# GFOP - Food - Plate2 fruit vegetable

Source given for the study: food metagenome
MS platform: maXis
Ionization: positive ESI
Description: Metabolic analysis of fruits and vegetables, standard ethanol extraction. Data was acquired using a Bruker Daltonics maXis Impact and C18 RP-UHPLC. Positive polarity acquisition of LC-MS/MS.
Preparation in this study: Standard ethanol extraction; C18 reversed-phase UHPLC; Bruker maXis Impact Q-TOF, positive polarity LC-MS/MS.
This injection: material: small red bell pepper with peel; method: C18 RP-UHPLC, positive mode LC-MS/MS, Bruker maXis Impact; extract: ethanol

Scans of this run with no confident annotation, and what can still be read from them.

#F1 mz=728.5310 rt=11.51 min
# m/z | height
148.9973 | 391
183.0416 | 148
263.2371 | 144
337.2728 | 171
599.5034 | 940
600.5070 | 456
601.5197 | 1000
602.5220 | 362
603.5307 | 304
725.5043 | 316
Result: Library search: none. No formula scored well.

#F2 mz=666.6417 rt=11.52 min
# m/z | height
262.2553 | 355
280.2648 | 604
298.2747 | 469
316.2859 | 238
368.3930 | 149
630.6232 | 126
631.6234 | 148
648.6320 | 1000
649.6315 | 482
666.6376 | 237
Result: Tentatively the lipid Cer 42:1;O3 (C42H83NO4, [M+H]+). Confidence 0.53.
Peak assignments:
- m/z 280.2648 C18H34NO+
- m/z 298.2747 C18H36NO2+
- m/z 316.2859 C18H38NO3+
- m/z 630.6232 C42H80NO2+ (2 H2O lost)
- m/z 648.6320 C42H82NO3+ (H2O lost)
- m/z 666.6376 precursor

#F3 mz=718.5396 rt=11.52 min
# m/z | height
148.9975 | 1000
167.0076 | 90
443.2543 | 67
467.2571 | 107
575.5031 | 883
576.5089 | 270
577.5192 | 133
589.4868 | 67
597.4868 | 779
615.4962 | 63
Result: Ion formula C39H77NO8P+; adduct and structure open. Confidence 0.93.
Peak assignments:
- m/z 575.5031 C37H67O4+
- m/z 577.5192 C37H69O4+
- m/z 589.4868 C37H65O5+
- m/z 597.4868 C32H70O7P+
- m/z 615.4962 C39H67O5+

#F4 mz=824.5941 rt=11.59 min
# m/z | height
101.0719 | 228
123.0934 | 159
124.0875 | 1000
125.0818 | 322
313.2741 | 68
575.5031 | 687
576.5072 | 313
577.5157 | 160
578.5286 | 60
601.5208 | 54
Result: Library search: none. No formula scored well. Fragments with one fitting formula: 125.0818 C5H9N4+, 101.0719 C4H9N2O+.

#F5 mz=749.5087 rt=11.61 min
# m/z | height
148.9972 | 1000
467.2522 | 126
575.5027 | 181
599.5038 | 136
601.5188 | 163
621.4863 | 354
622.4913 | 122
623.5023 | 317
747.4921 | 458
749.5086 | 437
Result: C41H75NaO8P+; most likely C41H75O8P as [M+Na]+. No structure assigned. Confidence 0.96.
Structure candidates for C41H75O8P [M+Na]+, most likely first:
- CCCCCC=CCC=CCCCCCCCC(=O)OC(COC(=O)CCCCCCCC=CCCCCCCCC)COP(=O)(O)OCC: 30%
- CCC=CCC=CCC=CCCCCCCCCCC(=O)OC(COC(=O)CCCCCCCCCCCCCCC)COP(=O)(O)OCC: 8%
- CCCC=CCC=CCCCCCCCC(=O)OC(COC(=O)CCCCCCCCCC=CCCCCCCCC)COP(=O)(O)OCC: 4%
- something else: 58%
Peak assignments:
- m/z 148.9972 C2H7NaO4P+
- m/z 467.2522 C23H41NaO6P+
- m/z 749.5086 precursor

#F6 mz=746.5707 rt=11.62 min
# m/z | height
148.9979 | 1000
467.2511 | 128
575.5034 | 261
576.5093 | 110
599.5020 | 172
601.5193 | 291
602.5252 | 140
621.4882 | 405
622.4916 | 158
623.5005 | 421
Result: C41H81NO8P+; most likely C41H77O8P as [M+NH4]+. No structure assigned. Another ion of the same compound would help confirm this. Confidence 0.73.
Peak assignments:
- m/z 575.5034 C37H67O4+
- m/z 599.5020 C39H67O4+
- m/z 601.5193 C39H69O4+
- m/z 621.4882 C34H70O7P+
- m/z 623.5005 C34H72O7P+

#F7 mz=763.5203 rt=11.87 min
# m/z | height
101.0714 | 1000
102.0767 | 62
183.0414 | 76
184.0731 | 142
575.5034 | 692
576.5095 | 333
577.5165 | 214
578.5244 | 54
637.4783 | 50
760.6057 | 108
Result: Ion formula probably C42H77NaO8P+. Another ion of the same compound would help confirm this. Confidence 0.80.
Peak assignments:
- m/z 184.0731 C9H12O4+•

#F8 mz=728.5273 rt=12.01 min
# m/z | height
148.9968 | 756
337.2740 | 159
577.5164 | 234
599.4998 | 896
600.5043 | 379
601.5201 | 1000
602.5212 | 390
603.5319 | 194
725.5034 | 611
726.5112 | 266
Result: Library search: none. No formula scored well.
